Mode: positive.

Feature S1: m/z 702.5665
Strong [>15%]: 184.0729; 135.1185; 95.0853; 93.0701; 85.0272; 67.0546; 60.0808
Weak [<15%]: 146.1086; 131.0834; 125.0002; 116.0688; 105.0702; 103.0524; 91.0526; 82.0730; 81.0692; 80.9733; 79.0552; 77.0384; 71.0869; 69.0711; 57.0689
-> Fragments with one fitting formula: 105.0702 C8H9+, 95.0853 C7H11+, 93.0701 C7H9+, 81.0692 C6H9+, 77.0384 C6H5+, 67.0546 C5H7+, 60.0808 C3H10N+. No confident formula. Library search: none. Observed at 8.3 min.

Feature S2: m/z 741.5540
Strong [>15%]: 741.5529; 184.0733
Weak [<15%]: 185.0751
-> A weak lead: SM 36:4;O3, C41H77N2O7P, [M+H]+. Confidence 0.61. Observed at 9.3 min.

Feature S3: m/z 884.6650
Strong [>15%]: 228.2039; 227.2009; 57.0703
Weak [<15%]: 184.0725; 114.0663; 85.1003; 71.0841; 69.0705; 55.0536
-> Fragments with one fitting formula: 69.0705 C5H9+, 57.0703 C4H9+. No confident formula. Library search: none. Observed at 9.9 min.

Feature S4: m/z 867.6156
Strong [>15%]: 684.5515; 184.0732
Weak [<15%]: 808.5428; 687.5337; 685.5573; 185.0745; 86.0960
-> Fragments with one fitting formula: 86.0960 C5H12N+. No confident formula. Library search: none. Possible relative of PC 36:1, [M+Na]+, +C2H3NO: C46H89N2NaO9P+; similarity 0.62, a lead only. Observed at 8.4 min.

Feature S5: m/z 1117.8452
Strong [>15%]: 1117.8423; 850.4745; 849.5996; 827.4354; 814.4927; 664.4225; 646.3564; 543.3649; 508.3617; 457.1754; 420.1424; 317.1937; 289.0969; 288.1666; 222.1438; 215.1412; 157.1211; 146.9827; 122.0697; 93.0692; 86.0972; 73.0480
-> Fragments with one fitting formula: 93.0692 C7H9+, 86.0972 C5H12N+. No confident formula. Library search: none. Observed at 9.7 min.

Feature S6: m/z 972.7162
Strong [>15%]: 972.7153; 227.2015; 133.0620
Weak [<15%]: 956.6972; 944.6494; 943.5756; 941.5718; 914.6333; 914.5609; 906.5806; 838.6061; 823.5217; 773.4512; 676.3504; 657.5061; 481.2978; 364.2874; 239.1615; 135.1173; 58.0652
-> Fragments with one fitting formula: 135.1173 C10H15+, 58.0652 C3H8N+. No confident formula. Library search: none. Observed at 9.7 min.

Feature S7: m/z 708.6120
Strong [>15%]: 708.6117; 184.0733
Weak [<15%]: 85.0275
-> Fragments with one fitting formula: 85.0275 C4H5O2+. Ranked ion formulas (unconfirmed): C41H83NNaO6+ (63% of fragment height). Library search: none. Observed at 9.0 min.

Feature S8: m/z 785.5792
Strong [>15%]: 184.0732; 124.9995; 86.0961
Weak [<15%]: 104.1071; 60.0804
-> Fragments with one fitting formula: 104.1071 C5H14NO+, 86.0961 C5H12N+, 60.0804 C3H10N+. No confident formula. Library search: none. Observed at 8.7 min.

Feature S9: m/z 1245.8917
Strong [>15%]: 1245.8860 [C64H117N12O12+ (precursor)]; 87.0426; 57.0334 [C3H5O+]
Weak [<15%]: 1231.9331; 1211.7948; 1126.6628; 1061.6237; 981.6497; 980.5391; 979.6583; 978.6467 [C50H88N7O12+]; 977.6584 [C50H89N8O11+]; 977.6259 [C49H85N8O12+]; 949.6223; 940.6159; 920.6118 [C41H82N11O12+]; 805.3895; 783.6596; 757.5472; 393.2210; 271.0683; 246.1380
-> Tentative composition C64H117N12O12+. Confidence 0.57. Observed at 10.2 min.
Possible structures for C64H113N11O12 [M+NH4]+ (probability): CC=CCC(C)C(O)C1C(=O)NC(CC)C(=O)N(C)C2CCCN(C2=O)C(CC(C)C)C(=O)NC(C(C)C)C(=O)N(C)C(CC(C)C)C(=O)NC(C)C(=O)NC(C)C(=O)N(C)C(CC(C)C)C(=O)N(C)C(CC(C)C)C(=O)N(C)C(C(C)C)C(=O)N1C: 0.11; C=C1C(=O)N(C)C(CC(C)C)C(=O)NC(C(C)C)C(=O)N(C)C(CC(C)C)C(=O)NC(C)C(=O)NC(C)C(=O)N(C)C(CC(C)C)C(=O)N(C)C(CC(C)C)C(=O)N(C)C(C(C)C)C(=O)N(C)C(C(O)C(C)CC=CC)C(=O)NC(C(C)C)C(=O)N1C: 0.09; CC=CCC(C)C(O)C1C(=O)NC(CC)C(=O)N(C)CC(=O)N(C)C(CC(C)C)C(=O)NC(C(C)C)C(=O)N(C)C(CC(C)C)C(=O)NC(C)C(=O)N2CCCC2C(=O)N(C)C(CC(C)C)C(=O)N(C)C(CC(C)C)C(=O)N(C)C(C(C)C)C(=O)N1C: 0.04; C=CC=C(C)CC(C)C(O)C1C(=O)NC(CC)C(=O)N(C)CC(=O)N(C)C(CC(C)C)C(=O)NC(C(C)C)C(=O)N(C)C(CC(C)C)C(=O)NC(C)C(=O)NC(C)C(=O)N(C)C(CC(C)C)C(=O)N(C)C(CC(C)C)C(=O)N(C)C(C(C)C)C(=O)N1C: 0.04; C=CC=CCC(C)C(O)C1C(=O)NC(C(C)C)C(=O)N(C)CC(=O)N(C)C(CC(C)C)C(=O)NC(C(C)C)C(=O)N(C)C(CC(C)C)C(=O)NC(C)C(=O)NC(C)C(=O)N(C)C(CC(C)C)C(=O)N(C)C(CC(C)C)C(=O)N(C)C(C(C)C)C(=O)N1C: 0.04; other: 0.68

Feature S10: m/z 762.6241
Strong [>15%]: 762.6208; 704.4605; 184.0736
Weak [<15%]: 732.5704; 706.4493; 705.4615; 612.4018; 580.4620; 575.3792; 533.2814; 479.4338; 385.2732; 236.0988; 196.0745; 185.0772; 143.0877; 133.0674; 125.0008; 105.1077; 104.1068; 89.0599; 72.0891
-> Fragments with one fitting formula: 104.1068 C5H14NO+, 89.0599 C4H9O2+. No confident formula. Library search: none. Observed at 8.8 min.

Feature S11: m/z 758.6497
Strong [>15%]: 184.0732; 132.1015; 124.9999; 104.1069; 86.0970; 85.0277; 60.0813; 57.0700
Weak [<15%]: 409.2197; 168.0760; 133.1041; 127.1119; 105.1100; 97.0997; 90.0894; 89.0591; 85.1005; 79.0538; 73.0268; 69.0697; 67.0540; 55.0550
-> Fragments with one fitting formula: 168.0760 C7H10N3O2+, 127.1119 C8H15O+, 104.1069 C5H14NO+, 89.0591 C4H9O2+, 86.0970 C5H12N+, 85.1005 C6H13+, 85.0277 C4H5O2+, 79.0538 C6H7+, 69.0697 C5H9+, 67.0540 C5H7+, 60.0813 C3H10N+, 57.0700 C4H9+, 55.0550 C4H7+. No confident formula. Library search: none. Observed at 9.3 min.

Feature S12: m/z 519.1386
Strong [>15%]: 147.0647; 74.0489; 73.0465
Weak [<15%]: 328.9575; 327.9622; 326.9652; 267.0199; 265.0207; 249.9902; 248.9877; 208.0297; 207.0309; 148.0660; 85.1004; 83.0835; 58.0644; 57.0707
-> Reads as siloxane background ion. Confidence 0.95. Observed at 9.0 min.

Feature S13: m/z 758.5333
Strong [>15%]: 185.0758; 184.0731; 124.9987; 104.1057; 86.0964 [C5H12N+]
Weak [<15%]: 169.0778; 166.0648 [C12H8N+]; 95.0844; 81.0694 [C6H9+]; 60.0808 [C3H10N+]
-> Tentative composition C41H77NO9P+. Confidence 0.68. Observed at 8.4 min.

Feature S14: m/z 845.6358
Strong [>15%]: 845.6317 [C46H90N2O9P+ (precursor)]; 184.0733
Weak [<15%]: 827.6277 [C46H88N2O8P+]; 787.4802; 168.0762; 86.0955 [C5H12N+]
-> A weak lead: PC 38:3;O, C46H86NO9P, [M+NH4]+. Confidence 0.60. Observed at 8.4 min.

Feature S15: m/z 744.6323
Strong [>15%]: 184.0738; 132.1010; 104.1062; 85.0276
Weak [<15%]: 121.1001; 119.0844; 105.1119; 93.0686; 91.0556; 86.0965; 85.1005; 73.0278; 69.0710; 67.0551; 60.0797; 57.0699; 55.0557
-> Fragments with one fitting formula: 104.1062 C5H14NO+, 86.0965 C5H12N+, 85.0276 C4H5O2+, 73.0278 C3H5O2+. No confident formula. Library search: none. Observed at 9.0 min.

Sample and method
Species: Tunicata
Acquired on: 6545 Q-TOF LC/MS
Preparation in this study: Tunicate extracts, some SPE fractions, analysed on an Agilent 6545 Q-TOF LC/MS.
Method: Agilent 6545 Q-TOF LC/MS
Material: tunicate
Project: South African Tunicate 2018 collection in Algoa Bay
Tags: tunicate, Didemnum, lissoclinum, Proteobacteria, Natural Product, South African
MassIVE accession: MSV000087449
